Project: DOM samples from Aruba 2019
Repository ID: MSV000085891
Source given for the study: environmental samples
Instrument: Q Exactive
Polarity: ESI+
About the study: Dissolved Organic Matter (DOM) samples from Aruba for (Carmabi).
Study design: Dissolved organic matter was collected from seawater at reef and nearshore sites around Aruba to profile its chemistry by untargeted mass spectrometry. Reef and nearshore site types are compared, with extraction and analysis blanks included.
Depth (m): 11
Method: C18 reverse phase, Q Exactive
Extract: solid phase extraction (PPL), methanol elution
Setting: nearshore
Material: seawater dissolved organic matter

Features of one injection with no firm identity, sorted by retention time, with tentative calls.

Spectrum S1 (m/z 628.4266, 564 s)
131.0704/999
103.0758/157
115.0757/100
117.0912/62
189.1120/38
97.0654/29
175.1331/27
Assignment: Likely formula C30H58O12 ([M+NH4]+, ion C30H62NO12+). Confidence 0.78.
Fragment ions: m/z 103.0758 C5H11O2+; m/z 115.0757 C6H11O2+; m/z 117.0912 C6H13O2+; m/z 131.0704 C6H11O3+

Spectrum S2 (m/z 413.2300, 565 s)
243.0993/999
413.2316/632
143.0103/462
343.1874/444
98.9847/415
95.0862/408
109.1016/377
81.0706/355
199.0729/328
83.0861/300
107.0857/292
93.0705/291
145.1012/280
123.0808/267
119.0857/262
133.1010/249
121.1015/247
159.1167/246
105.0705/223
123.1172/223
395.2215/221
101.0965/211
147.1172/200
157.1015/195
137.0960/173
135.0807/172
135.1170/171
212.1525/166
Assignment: Likely formula C18H37O8P ([M+H]+, ion C18H38O8P+). Class: Organic phosphoric acids and derivatives. Confidence 0.87.
Fragment ions: m/z 81.0706 C6H9+; m/z 83.0861 C6H11+; m/z 93.0705 C7H9+; m/z 95.0862 C7H11+; m/z 98.9847 H4O4P+; m/z 101.0965 C6H13O+; m/z 105.0705 C8H9+; m/z 107.0857 C8H11+; m/z 109.1016 C8H13+; m/z 119.0857 C9H11+; m/z 121.1015 C9H13+; m/z 123.0808 C8H11O+; m/z 123.1172 C9H15+; m/z 133.1010 C10H13+; m/z 135.0807 C9H11O+; m/z 135.1170 C10H15+; m/z 137.0960 C9H13O+; m/z 143.0103 C2H8O5P+; m/z 145.1012 C11H13+; m/z 147.1172 C11H15+; m/z 157.1015 C12H13+; m/z 159.1167 C12H15+; m/z 199.0729 C6H16O5P+; m/z 243.0993 C8H20O6P+; m/z 413.2316 precursor

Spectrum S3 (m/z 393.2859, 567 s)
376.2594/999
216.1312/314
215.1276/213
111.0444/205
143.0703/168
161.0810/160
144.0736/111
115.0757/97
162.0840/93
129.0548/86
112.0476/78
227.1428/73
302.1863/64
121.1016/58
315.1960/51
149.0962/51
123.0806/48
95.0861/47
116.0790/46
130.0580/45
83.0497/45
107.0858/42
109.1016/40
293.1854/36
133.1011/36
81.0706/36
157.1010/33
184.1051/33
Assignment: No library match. No confident formula. Neutral losses: NH3 to 376.2594. By mass alone: 161.0810 C7H13O4+, 149.0962 C10H13O+, 143.0703 C7H11O3+, 129.0548 C6H9O3+, 121.1016 C9H13+, 115.0757 C6H11O2+, 111.0444 C6H7O2+.

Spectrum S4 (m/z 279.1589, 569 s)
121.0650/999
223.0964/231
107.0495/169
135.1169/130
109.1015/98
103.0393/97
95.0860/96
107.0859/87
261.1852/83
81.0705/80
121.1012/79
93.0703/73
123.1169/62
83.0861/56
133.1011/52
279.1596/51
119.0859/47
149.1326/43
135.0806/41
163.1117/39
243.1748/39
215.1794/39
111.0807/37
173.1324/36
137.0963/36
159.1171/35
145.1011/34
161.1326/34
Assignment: Likely formula C16H22O4 ([M+H]+, ion C16H23O4+). Confidence 0.85.
Ranked candidates for C16H22O4 [M+H]+: Diisobutyl phthalate, CC(C)COC(=O)c1ccccc1C(=O)OCC(C)C (0.12); something else (0.88)
Fragment ions: m/z 81.0705 C6H9+; m/z 83.0861 C6H11+; m/z 93.0703 C7H9+; m/z 95.0860 C7H11+; m/z 103.0393 C4H7O3+; m/z 107.0495 C7H7O+; m/z 107.0859 C8H11+; m/z 109.1015 C8H13+; m/z 119.0859 C9H11+; m/z 121.0650 C8H9O+; m/z 121.1012 C9H13+; m/z 123.1169 C9H15+; m/z 133.1011 C10H13+; m/z 135.0806 C9H11O+; m/z 135.1169 C10H15+; m/z 149.1326 C11H17+; m/z 223.0964 C12H15O4+ (C4H8 lost); m/z 279.1596 precursor

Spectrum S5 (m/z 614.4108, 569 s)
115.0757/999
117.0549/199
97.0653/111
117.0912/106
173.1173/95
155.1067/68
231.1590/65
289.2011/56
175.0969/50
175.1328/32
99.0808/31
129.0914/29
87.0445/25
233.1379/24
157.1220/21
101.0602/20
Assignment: Tentative composition C29H60NO12+. Confidence 0.60.
Fragment ions: m/z 97.0653 C6H9O+; m/z 115.0757 C6H11O2+; m/z 117.0549 C5H9O3+; m/z 117.0912 C6H13O2+; m/z 155.1067 C9H15O2+; m/z 173.1173 C9H17O3+; m/z 175.0969 C8H15O4+; m/z 231.1590 C12H23O4+; m/z 289.2011 C15H29O5+

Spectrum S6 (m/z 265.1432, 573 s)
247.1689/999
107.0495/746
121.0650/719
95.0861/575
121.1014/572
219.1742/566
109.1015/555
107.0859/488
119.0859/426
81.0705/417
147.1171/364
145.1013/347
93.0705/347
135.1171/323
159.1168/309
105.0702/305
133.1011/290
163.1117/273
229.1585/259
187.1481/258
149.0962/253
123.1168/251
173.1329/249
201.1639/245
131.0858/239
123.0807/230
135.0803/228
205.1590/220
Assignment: Ion formula C15H21O4+; adduct and structure open. Confidence 1.00.
Fragment ions: m/z 81.0705 C6H9+; m/z 93.0705 C7H9+; m/z 95.0861 C7H11+; m/z 105.0702 C8H9+; m/z 107.0495 C7H7O+; m/z 107.0859 C8H11+; m/z 109.1015 C8H13+; m/z 119.0859 C9H11+; m/z 121.0650 C8H9O+; m/z 121.1014 C9H13+; m/z 123.0807 C8H11O+; m/z 123.1168 C9H15+; m/z 131.0858 C10H11+; m/z 133.1011 C10H13+; m/z 135.0803 C9H11O+; m/z 135.1171 C10H15+; m/z 145.1013 C11H13+; m/z 147.1171 C11H15+; m/z 149.0962 C10H13O+; m/z 159.1168 C12H15+; m/z 163.1117 C11H15O+; m/z 173.1329 C13H17+ (C2H4O4 lost); m/z 187.1481 C14H19+ (CH2O4 lost)

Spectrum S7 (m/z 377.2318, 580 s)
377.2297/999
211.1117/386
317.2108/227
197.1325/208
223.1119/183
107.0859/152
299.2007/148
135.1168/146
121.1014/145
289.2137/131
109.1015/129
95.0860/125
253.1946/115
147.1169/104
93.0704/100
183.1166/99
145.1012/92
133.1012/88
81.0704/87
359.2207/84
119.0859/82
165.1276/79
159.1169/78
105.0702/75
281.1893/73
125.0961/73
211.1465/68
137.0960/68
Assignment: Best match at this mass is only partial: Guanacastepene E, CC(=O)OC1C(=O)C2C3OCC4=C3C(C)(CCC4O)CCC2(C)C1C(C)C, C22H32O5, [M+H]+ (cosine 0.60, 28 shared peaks). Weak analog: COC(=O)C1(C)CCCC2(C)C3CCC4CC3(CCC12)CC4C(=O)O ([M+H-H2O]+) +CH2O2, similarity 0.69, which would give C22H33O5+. Candidate ion formulas, none certain: C22H33O5+, score 0.93. Assuming C22H33O5+: main product ions: 317.2108 C20H29O3+, 299.2007 C20H27O2+, 253.1946 C19H25+, 197.1325 C15H17+, 183.1166 C14H15+, 165.1276 C11H17O+, 159.1169 C12H15+, 147.1169 C11H15+, 145.1012 C11H13+, 137.0960 C9H13O+, 135.1168 C10H15+, 133.1012 C10H13+, 125.0961 C8H13O+, 121.1014 C9H13+, 119.0859 C9H11+, 109.1015 C8H13+, 107.0859 C8H11+, 105.0702 C8H9+, 95.0860 C7H11+, 93.0704 C7H9+, 81.0704 C6H9+. Neutral losses: C2H4O2 to 317.2108.

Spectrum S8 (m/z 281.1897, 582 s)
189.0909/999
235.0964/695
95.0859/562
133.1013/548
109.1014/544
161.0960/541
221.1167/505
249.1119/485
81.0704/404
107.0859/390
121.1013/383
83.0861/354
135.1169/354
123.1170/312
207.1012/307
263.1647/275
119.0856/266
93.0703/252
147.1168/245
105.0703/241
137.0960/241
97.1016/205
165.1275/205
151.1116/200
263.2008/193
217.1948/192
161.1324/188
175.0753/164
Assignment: Tentative composition C20H25O+. Confidence 0.69.
Ranked candidates for C20H26O2 [M+H-H2O]+: Norethindrone, C#CC1(O)CCC2C3CCC4=CC(=O)CCC4C3CCC21C (0.13); something else (0.87)
Fragment ions: m/z 81.0704 C6H9+; m/z 83.0861 C6H11+; m/z 93.0703 C7H9+; m/z 95.0859 C7H11+; m/z 97.1016 C7H13+; m/z 105.0703 C8H9+; m/z 107.0859 C8H11+; m/z 109.1014 C8H13+; m/z 119.0856 C9H11+; m/z 121.1013 C9H13+; m/z 123.1170 C9H15+; m/z 133.1013 C10H13+; m/z 135.1169 C10H15+; m/z 137.0960 C9H13O+; m/z 147.1168 C11H15+; m/z 151.1116 C10H15O+; m/z 161.0960 C11H13O+; m/z 161.1324 C12H17+; m/z 165.1275 C11H17O+

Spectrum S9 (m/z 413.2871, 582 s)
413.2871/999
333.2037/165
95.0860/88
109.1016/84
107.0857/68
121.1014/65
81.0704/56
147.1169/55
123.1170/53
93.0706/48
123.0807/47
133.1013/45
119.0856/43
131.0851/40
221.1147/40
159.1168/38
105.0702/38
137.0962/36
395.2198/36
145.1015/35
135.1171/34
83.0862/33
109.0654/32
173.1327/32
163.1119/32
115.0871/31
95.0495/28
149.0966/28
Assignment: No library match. Candidate ion formulas, none certain: C19H37N6O4+, score 0.10. By mass alone: 173.1327 C13H17+, 163.1119 C11H15O+, 159.1168 C12H15+, 149.0966 C10H13O+, 147.1169 C11H15+, 145.1015 C11H13+, 137.0962 C9H13O+, 135.1171 C10H15+, 133.1013 C10H13+, 123.1170 C9H15+, 123.0807 C8H11O+, 121.1014 C9H13+, 119.0856 C9H11+, 115.0871 C5H11N2O+, 109.1016 C8H13+, 109.0654 C7H9O+, 107.0857 C8H11+, 105.0702 C8H9+, 95.0860 C7H11+, 95.0495 C6H7O+, 81.0704 C6H9+.

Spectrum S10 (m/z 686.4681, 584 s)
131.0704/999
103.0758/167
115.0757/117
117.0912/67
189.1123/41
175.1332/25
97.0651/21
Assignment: Tentative composition C33H68NO13+. Confidence 0.68.
Fragment ions: m/z 103.0758 C5H11O2+; m/z 115.0757 C6H11O2+; m/z 117.0912 C6H13O2+; m/z 131.0704 C6H11O3+; m/z 189.1123 C9H17O4+

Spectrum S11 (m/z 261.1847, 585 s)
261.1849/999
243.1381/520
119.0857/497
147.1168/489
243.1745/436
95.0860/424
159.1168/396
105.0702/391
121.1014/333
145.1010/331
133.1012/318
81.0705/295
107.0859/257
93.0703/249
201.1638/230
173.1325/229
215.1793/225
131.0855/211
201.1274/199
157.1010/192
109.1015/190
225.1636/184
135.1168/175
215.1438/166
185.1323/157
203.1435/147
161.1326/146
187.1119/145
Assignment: Ion formula C17H25O2+; adduct and structure open. Confidence 0.98.
Fragment ions: m/z 81.0705 C6H9+; m/z 93.0703 C7H9+; m/z 95.0860 C7H11+; m/z 105.0702 C8H9+; m/z 107.0859 C8H11+; m/z 109.1015 C8H13+; m/z 119.0857 C9H11+; m/z 121.1014 C9H13+; m/z 131.0855 C10H11+; m/z 133.1012 C10H13+; m/z 135.1168 C10H15+; m/z 145.1010 C11H13+; m/z 147.1168 C11H15+; m/z 157.1010 C12H13+; m/z 159.1168 C12H15+; m/z 161.1326 C12H17+; m/z 173.1325 C13H17+ (C4H8O2 lost); m/z 185.1323 C14H17+ (C3H8O2 lost); m/z 187.1119 C13H15O+ (C4H10O lost); m/z 201.1274 C14H17O+ (C3H8O lost); m/z 201.1638 C15H21+ (C2H4O2 lost); m/z 203.1435 C14H19O+ (C3H6O lost); m/z 215.1438 C15H19O+ (C2H6O lost); m/z 215.1793 C16H23+ (CH2O2 lost); m/z 225.1636 C17H21+ (2 H2O lost); m/z 243.1745 C17H23O+ (H2O lost); m/z 261.1849 precursor

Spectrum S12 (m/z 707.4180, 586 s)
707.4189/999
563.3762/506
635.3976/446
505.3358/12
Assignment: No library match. No confident formula.

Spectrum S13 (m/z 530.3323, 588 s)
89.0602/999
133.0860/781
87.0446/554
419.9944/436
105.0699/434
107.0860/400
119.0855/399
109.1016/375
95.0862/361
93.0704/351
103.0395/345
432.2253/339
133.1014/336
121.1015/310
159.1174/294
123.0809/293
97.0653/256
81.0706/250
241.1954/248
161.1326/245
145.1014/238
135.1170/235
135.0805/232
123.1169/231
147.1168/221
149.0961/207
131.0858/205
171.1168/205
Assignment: Tentative composition C27H48NO9+. Confidence 0.63.
Fragment ions: m/z 81.0706 C6H9+; m/z 87.0446 C4H7O2+; m/z 89.0602 C4H9O2+; m/z 93.0704 C7H9+; m/z 95.0862 C7H11+; m/z 97.0653 C6H9O+; m/z 103.0395 C4H7O3+; m/z 105.0699 C8H9+; m/z 107.0860 C8H11+; m/z 109.1016 C8H13+; m/z 119.0855 C9H11+; m/z 121.1015 C9H13+; m/z 123.0809 C8H11O+; m/z 123.1169 C9H15+; m/z 131.0858 C10H11+; m/z 133.0860 C6H13O3+; m/z 133.1014 C10H13+; m/z 135.0805 C9H11O+; m/z 135.1170 C10H15+; m/z 145.1014 C11H13+; m/z 147.1168 C11H15+; m/z 149.0961 C10H13O+; m/z 159.1174 C12H15+; m/z 161.1326 C12H17+; m/z 171.1168 C13H15+; m/z 241.1954 C18H25+

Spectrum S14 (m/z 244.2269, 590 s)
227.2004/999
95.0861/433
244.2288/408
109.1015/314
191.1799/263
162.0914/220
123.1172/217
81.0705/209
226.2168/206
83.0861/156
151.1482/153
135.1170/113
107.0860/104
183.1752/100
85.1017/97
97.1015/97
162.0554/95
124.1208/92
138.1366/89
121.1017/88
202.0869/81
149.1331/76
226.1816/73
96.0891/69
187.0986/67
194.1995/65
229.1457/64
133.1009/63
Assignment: A weak lead: NAE 12:0, C14H29NO2, [M+H]+. Confidence 0.54.
Fragment ions: m/z 81.0705 C6H9+; m/z 83.0861 C6H11+; m/z 85.1017 C6H13+; m/z 95.0861 C7H11+; m/z 97.1015 C7H13+; m/z 107.0860 C8H11+; m/z 109.1015 C8H13+; m/z 121.1017 C9H13+; m/z 123.1172 C9H15+; m/z 133.1009 C10H13+; m/z 149.1331 C11H17+ (C3H13NO2 lost); m/z 151.1482 C11H19+ (C3H11NO2 lost); m/z 183.1752 C12H23O+ (C2H7NO lost); m/z 191.1799 C14H23+ (2 H2O + NH3 lost); m/z 226.2168 C14H28NO+ (H2O lost); m/z 227.2004 C14H27O2+ (NH3 lost); m/z 244.2288 precursor

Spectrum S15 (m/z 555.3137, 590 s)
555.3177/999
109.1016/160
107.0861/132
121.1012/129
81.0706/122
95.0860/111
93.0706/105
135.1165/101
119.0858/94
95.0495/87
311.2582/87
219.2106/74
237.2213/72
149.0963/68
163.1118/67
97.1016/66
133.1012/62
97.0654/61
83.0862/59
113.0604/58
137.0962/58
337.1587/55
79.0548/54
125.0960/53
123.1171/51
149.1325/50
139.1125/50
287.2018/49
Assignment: Likely formula C27H48O10 ([M+Na]+, ion C27H48NaO10+). This ion alone may not settle the call. Confidence 0.88.
Fragment ions: m/z 79.0548 C6H7+; m/z 81.0706 C6H9+; m/z 83.0862 C6H11+; m/z 93.0706 C7H9+; m/z 95.0495 C6H7O+; m/z 95.0860 C7H11+; m/z 97.0654 C6H9O+; m/z 97.1016 C7H13+; m/z 107.0861 C8H11+; m/z 109.1016 C8H13+; m/z 113.0604 C6H9O2+; m/z 119.0858 C9H11+; m/z 121.1012 C9H13+; m/z 123.1171 C9H15+; m/z 125.0960 C8H13O+; m/z 133.1012 C10H13+; m/z 135.1165 C10H15+; m/z 137.0962 C9H13O+; m/z 139.1125 C9H15O+; m/z 149.0963 C10H13O+; m/z 149.1325 C11H17+; m/z 163.1118 C11H15O+; m/z 219.2106 C16H27+; m/z 237.2213 C16H29O+; m/z 287.2018 C19H27O2+; m/z 311.2582 C19H35O3+; m/z 555.3177 precursor
